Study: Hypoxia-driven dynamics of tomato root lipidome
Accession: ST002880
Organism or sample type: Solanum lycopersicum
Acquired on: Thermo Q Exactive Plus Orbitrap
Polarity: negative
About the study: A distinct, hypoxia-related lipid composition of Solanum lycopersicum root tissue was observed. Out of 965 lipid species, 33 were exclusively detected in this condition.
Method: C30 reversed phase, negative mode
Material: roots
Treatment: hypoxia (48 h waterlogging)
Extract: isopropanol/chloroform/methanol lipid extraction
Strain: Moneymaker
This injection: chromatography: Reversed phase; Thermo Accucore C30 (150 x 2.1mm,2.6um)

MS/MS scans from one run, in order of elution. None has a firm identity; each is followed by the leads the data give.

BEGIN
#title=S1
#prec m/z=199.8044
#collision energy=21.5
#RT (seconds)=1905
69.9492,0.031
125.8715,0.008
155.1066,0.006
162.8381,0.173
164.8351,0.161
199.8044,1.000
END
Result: Likely inorganic or metal-containing ion. A better scan would help confirm this. Confidence 0.78.

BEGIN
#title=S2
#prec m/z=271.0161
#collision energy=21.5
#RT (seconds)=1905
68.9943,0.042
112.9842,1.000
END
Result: Likely inorganic or metal-containing ion. A better scan would help confirm this. Confidence 0.78.

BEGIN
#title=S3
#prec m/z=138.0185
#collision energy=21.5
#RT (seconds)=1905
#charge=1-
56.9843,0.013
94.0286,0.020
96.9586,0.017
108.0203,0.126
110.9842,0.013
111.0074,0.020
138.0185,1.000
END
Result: Likely inorganic or metal-containing ion. A better scan would help confirm this. Confidence 0.78.

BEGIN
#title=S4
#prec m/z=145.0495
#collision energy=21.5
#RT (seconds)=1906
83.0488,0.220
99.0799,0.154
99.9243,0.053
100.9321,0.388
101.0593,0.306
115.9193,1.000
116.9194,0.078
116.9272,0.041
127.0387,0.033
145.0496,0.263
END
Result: Likely inorganic or metal-containing ion. A better scan would help confirm this. Confidence 0.78. The spectrum may be mixed.

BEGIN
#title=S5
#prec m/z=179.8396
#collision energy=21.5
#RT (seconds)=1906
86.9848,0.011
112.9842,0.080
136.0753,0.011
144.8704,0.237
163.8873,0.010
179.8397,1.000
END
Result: Likely inorganic or metal-containing ion. Confidence 0.80.

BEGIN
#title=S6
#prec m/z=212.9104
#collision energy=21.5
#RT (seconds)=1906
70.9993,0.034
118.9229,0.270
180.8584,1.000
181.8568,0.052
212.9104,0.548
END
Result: Likely inorganic or metal-containing ion. Confidence 0.80. The spectrum may be mixed.

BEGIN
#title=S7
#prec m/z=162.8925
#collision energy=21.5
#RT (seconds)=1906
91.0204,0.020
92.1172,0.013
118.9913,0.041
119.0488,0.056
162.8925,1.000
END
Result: Likely inorganic or metal-containing ion. A better scan would help confirm this. Confidence 0.78. The spectrum may be mixed.

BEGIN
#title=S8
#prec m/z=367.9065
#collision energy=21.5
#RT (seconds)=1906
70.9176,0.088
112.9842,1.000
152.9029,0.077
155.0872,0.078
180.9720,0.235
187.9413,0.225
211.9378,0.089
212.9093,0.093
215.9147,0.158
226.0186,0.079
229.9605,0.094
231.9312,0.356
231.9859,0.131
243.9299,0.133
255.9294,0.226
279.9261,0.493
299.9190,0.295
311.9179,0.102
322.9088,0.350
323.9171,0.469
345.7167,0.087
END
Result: Likely inorganic or metal-containing ion. Confidence 0.80.

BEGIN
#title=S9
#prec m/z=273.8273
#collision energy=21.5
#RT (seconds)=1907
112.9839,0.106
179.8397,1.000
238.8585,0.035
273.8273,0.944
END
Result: Likely inorganic or metal-containing ion. A better scan would help confirm this. Confidence 0.78.

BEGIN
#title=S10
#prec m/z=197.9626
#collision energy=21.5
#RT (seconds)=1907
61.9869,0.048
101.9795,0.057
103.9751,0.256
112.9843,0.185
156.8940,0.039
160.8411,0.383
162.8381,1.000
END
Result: Likely inorganic or metal-containing ion. Confidence 0.80. The spectrum may be mixed.

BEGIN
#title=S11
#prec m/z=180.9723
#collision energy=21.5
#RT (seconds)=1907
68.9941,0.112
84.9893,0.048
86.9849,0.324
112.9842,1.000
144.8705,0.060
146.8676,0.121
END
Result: Likely inorganic or metal-containing ion. Confidence 0.80.

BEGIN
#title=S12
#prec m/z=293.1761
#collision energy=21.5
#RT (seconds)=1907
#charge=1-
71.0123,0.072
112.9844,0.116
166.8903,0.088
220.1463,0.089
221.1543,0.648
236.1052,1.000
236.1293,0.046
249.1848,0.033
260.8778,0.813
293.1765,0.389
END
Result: Ion C17H25O4-, likely [M-H]- of C17H26O4; structure open. A better scan would help confirm this. Confidence 0.86.
Annotated peaks: 293.1765 = C17H25O4- precursor; 236.1052 = C13H16O4-•; 221.1543 = C14H21O2- (loss of C3H4O2)

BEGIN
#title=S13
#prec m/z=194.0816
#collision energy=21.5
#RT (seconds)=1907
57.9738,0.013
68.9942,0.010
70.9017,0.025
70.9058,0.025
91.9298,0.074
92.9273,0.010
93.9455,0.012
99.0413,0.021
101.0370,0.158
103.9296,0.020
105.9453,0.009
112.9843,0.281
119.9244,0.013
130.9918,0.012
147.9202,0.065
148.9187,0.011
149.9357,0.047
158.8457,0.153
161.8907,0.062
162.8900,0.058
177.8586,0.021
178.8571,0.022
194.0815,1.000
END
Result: Likely inorganic or metal-containing ion. A better scan would help confirm this. Confidence 0.78. The spectrum may be mixed.

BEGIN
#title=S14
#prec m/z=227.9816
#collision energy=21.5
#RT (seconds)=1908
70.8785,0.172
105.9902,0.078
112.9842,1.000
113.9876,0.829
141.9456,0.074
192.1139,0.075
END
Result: Likely inorganic or metal-containing ion. Confidence 0.80.

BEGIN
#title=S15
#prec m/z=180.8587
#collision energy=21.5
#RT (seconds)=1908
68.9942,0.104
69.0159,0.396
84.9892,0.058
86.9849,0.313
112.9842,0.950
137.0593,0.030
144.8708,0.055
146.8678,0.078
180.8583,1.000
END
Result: Likely inorganic or metal-containing ion. Confidence 0.80. The spectrum may be mixed.

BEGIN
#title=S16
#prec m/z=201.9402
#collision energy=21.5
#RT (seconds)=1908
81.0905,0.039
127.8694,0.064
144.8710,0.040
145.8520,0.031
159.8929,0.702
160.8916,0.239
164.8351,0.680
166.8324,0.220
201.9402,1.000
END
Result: Likely inorganic or metal-containing ion. Confidence 0.80. The spectrum may be mixed.
